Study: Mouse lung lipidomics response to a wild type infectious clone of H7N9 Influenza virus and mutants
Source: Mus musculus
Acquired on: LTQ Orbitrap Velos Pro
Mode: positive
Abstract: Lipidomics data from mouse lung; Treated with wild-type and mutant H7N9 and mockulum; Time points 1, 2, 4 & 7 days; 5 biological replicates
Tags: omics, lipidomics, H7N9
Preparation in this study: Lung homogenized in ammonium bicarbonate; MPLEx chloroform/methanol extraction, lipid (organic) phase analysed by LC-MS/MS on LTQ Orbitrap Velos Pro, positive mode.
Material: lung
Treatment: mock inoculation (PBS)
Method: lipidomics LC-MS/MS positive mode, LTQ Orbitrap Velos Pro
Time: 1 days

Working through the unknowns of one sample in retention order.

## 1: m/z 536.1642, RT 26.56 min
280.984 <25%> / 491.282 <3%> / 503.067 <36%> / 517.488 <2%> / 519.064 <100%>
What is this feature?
Likely siloxane background ion. This scan alone may not settle the call. (p = 0.93)

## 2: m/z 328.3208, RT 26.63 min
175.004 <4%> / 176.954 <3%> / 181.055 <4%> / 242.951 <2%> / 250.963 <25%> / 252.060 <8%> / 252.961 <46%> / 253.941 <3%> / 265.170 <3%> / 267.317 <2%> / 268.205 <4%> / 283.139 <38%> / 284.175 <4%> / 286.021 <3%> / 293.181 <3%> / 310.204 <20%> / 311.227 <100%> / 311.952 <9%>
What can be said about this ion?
Ion formula probably C20H42NO2+. Some main peaks are unassigned, so the spectrum may be mixed.

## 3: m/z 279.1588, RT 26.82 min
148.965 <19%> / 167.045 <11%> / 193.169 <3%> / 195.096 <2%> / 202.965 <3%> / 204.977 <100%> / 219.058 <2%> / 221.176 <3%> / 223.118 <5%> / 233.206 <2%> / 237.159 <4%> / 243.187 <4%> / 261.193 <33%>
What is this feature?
The ion is C16H23O4+. This scan alone may not settle the call. Some main peaks are unassigned, so the spectrum may be mixed.

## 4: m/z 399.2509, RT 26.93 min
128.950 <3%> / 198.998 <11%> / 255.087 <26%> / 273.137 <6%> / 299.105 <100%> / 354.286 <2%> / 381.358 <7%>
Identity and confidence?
The ion is C18H40O7P+. This scan alone may not settle the call. Some main peaks are unassigned, so the spectrum may be mixed.

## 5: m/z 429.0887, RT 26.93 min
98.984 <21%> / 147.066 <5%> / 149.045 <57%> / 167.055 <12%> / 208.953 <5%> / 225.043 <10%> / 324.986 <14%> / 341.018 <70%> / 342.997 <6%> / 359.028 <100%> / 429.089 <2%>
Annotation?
Likely siloxane background ion. (p = 0.95)

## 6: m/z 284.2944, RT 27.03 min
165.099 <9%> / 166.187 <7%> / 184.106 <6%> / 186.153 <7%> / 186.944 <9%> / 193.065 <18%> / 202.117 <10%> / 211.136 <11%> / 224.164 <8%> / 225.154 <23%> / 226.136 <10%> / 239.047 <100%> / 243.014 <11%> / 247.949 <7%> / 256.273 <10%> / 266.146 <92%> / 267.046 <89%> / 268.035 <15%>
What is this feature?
Ion formula probably C18H38NO+. Some main peaks are unassigned, so the spectrum may be mixed.

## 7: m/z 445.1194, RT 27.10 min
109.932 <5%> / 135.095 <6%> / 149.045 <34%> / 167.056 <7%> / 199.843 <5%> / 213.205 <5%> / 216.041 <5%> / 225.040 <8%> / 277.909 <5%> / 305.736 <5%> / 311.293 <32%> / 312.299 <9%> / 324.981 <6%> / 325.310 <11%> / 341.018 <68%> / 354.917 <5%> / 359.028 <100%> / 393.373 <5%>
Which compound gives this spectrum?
Likely siloxane background ion. (p = 0.95)

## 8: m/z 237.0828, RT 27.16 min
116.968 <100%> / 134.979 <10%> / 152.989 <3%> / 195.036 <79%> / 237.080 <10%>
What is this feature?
Reads as calcium adduct ion (CaC8H21O3S+). (p = 0.93)

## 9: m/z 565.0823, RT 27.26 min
195.059 <4%> / 280.294 <4%> / 341.273 <8%> / 349.240 <4%> / 371.012 <100%> "C9H12N2O12P+ (loss of C7H15O4P)" / 378.446 <4%> / 425.189 <4%> / 435.479 <6%> / 467.468 <5%> / 476.178 <4%> / 504.235 <8%> / 505.442 <9%> / 507.326 <5%> / 519.550 <6%> / 520.432 <6%> / 546.473 <21%> / 547.470 <34%> / 548.500 <11%>
Annotation?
[M+H]+ of C16H26N2O16P2; a weak lead is dTDP-D-glucose, Cc1cn(C2CC(O)C(COP(=O)(O)OP(=O)(O)OC3OC(CO)C(O)C(O)C3O)O2)c(=O)[nH]c1=O or something close to it. This scan alone may not settle the call. (p = 0.54).
Candidates for C16H26N2O16P2 [M+H]+, with the chance of each: dTDP-D-glucose, Cc1cn(C2CC(O)C(COP(=O)(O)OP(=O)(O)OC3OC(CO)C(O)C(O)C3O)O2)c(=O)[nH]c1=O: 54%; not listed: 46%

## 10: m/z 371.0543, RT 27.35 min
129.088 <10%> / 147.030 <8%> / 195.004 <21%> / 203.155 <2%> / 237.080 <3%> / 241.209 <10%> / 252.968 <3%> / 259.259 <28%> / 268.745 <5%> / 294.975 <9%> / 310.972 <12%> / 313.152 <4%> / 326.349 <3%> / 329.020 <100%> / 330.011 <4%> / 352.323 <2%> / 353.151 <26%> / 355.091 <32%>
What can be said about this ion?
Likely metal adduct ion. This scan alone may not settle the call. (p = 0.76)

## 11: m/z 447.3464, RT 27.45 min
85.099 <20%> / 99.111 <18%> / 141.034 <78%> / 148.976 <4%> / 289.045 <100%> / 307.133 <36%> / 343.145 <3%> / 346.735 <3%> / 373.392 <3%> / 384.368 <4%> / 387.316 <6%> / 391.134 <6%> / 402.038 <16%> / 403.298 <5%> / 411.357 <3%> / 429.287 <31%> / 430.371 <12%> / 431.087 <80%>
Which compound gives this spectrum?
Ion formula probably C28H47O4+. Some main peaks are unassigned, so the spectrum may be mixed.

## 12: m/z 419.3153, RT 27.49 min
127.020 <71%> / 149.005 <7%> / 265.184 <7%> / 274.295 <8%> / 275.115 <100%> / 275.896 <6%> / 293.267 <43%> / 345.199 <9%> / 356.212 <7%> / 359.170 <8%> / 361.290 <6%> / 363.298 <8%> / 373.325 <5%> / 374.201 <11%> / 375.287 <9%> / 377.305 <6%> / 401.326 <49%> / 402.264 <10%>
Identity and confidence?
Ion formula probably C26H43O4+. This scan alone may not settle the call. Some main peaks are unassigned, so the spectrum may be mixed.

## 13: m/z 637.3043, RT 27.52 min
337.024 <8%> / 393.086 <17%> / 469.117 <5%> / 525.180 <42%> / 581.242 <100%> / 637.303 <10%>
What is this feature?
Neutral losses: C4H8 to 581.242. Tentative formulas, best first: C33H51O8P2+ (100% of fragment height).

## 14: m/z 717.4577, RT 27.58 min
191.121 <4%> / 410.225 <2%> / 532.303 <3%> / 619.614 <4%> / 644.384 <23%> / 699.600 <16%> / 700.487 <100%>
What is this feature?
Ion formula probably C42H61N4O6+. This scan alone may not settle the call. Some main peaks are unassigned, so the spectrum may be mixed.

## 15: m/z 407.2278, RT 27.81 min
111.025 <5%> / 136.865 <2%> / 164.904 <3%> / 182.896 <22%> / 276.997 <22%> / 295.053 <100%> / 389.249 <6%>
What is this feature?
The ion is C20H39O4S2+. This scan alone may not settle the call. Some main peaks are unassigned, so the spectrum may be mixed.

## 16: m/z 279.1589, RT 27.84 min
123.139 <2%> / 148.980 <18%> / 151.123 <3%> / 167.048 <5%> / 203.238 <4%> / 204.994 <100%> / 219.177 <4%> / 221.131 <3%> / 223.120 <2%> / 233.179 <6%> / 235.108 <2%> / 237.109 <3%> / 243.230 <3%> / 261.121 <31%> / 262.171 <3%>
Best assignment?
The ion is C16H23O4+. This scan alone may not settle the call. Some main peaks are unassigned, so the spectrum may be mixed.

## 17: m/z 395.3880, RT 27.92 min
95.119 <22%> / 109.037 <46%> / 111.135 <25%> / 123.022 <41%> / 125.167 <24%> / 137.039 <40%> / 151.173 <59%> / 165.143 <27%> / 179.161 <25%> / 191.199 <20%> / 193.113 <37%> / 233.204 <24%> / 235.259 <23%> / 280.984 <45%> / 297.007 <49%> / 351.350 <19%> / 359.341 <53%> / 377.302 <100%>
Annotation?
The ion is C26H51O2+. This scan alone may not settle the call. Some main peaks are unassigned, so the spectrum may be mixed.

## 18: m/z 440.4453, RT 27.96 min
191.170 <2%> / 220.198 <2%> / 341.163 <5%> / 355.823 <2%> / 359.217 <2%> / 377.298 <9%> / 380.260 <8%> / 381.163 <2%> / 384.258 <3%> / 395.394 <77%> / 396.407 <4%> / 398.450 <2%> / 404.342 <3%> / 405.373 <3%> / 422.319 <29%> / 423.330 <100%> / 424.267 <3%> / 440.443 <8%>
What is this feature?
Ion formula probably C28H58NO2+. This scan alone may not settle the call. Some main peaks are unassigned, so the spectrum may be mixed.

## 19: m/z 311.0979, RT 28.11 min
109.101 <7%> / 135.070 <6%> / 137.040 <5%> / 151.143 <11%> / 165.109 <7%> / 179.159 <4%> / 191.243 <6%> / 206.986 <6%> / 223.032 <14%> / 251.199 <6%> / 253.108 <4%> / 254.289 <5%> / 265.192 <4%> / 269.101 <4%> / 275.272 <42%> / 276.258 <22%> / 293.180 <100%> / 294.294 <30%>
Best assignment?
Likely siloxane background ion. This scan alone may not settle the call. (p = 0.93)

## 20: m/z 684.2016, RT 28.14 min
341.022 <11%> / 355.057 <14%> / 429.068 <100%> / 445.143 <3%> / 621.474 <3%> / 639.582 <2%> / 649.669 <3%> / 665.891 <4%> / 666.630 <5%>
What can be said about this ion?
Likely siloxane background ion. This scan alone may not settle the call. (p = 0.93)

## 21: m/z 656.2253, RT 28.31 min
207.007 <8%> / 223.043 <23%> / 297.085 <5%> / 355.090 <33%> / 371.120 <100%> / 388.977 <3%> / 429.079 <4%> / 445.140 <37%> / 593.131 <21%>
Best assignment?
Likely siloxane background ion. This scan alone may not settle the call. (p = 0.93)

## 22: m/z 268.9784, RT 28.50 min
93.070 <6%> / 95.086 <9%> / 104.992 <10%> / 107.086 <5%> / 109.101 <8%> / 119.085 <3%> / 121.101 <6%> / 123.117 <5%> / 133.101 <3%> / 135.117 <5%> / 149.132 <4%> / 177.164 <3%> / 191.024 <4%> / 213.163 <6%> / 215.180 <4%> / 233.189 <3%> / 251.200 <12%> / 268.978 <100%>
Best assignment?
Not annotated.

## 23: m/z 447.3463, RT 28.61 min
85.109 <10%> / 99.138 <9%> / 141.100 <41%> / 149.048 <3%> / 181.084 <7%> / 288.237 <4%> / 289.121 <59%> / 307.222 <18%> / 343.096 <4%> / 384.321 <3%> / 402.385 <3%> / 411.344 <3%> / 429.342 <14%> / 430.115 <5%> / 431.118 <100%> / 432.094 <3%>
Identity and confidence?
Ion formula probably C28H47O4+. Some main peaks are unassigned, so the spectrum may be mixed.

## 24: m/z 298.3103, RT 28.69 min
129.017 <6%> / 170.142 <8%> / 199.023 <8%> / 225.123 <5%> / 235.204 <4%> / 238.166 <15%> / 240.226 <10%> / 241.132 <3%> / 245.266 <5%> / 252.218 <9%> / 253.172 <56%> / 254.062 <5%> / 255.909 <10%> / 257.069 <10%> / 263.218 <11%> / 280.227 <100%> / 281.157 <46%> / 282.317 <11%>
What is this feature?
Ion formula probably C19H40NO+.

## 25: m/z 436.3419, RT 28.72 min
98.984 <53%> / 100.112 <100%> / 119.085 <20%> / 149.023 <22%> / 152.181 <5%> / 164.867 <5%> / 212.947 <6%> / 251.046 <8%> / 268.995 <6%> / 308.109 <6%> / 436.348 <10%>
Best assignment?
Low-mass fragments fit 119.085 C9H11+, 100.112 C6H14N+.
